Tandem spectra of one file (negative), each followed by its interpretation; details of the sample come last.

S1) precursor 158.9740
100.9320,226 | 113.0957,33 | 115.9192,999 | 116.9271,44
Likely inorganic or metal-containing ion. RT 653 s. CE 30.

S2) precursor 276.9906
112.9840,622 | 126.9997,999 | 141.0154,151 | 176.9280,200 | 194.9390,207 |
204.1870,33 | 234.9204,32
Likely inorganic or metal-containing ion. RT 656 s. CE 30.

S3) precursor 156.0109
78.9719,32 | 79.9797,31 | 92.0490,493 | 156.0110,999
Candidate ion formulas, none certain: C6H6NO2S- (85% of fragment height). Top candidate: [M-H]- of C6H7NO2S. RT 655 s. CE 30.

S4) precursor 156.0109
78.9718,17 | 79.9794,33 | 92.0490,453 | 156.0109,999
Candidate ion formulas, none certain: C6H6NO2S- (84% of fragment height). Top candidate: [M-H]- of C6H7NO2S. RT 653 s. CE 30.

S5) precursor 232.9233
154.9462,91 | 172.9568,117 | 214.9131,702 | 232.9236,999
Likely inorganic or metal-containing ion. RT 656 s. CE 30.

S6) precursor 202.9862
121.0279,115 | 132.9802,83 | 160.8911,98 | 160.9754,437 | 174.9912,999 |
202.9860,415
Neutral losses: CO to 174.9912, C2H2O to 160.9754. Candidate ion formulas, none certain: C3H9O6P2- (54% of fragment height); C6H4ClN2O4- (69% of fragment height). RT 654 s. CE 30.

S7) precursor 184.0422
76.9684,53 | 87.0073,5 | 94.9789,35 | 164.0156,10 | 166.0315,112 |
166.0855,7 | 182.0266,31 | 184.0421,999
Ion formula probably C8H10NO2S-. Another ion of the same compound would help confirm this. RT 652 s. CE 30.

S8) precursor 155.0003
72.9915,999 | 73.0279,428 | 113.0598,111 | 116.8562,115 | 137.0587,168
Candidate ion formulas, none certain: C3H7O5S- (60% of fragment height). The spectrum may be mixed. RT 656 s. CE 30.

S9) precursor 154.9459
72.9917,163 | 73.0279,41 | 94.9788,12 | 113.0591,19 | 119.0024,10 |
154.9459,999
Unknown. RT 652 s. CE 30.

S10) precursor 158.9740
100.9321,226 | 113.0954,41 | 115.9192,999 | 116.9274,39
Likely inorganic or metal-containing ion. RT 656 s. CE 30.

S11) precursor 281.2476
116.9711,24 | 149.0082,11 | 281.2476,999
Ion formula C18H33O2-; adduct and structure open. This scan alone may not settle the call. RT 656 s. CE 30.

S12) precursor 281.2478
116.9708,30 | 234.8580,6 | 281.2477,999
Ion formula probably C18H33O2-. This scan alone may not settle the call. RT 653 s. CE 30.

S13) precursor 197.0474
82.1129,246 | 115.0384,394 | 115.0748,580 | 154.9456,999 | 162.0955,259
Likely inorganic or metal-containing ion. This scan alone may not settle the call. RT 655 s. CE 30.

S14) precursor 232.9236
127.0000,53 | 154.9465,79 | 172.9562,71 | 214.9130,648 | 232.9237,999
Likely inorganic or metal-containing ion. RT 650 s. CE 30.

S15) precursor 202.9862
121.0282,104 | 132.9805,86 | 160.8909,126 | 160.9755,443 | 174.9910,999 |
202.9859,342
Neutral losses: CO to 174.9910, C2H2O to 160.9755. Candidate ion formulas, none certain: C3H9O6P2- (71% of fragment height). RT 652 s. CE 30.

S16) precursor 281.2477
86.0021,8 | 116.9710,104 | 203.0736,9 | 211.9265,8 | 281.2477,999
Ion formula probably C18H33O2-. RT 651 s. CE 30.

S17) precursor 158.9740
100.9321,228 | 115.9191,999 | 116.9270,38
Likely inorganic or metal-containing ion. RT 650 s. CE 30.

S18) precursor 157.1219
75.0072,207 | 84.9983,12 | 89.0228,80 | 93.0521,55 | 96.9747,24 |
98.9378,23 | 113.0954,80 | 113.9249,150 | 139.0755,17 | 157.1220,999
Unknown. RT 656 s. CE 30.

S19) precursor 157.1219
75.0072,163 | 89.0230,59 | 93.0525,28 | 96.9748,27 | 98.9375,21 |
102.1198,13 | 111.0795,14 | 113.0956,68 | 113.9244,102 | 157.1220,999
Unassigned. RT 654 s. CE 30.

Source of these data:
Organism or sample type: Homo sapiens
Acquired on: Thermo Q Exactive Plus Orbitrap
Method: CSH, negative mode
Time: time point 8
Material: jejunum lumen supernatant
Sample: factor: Time point 8
Project: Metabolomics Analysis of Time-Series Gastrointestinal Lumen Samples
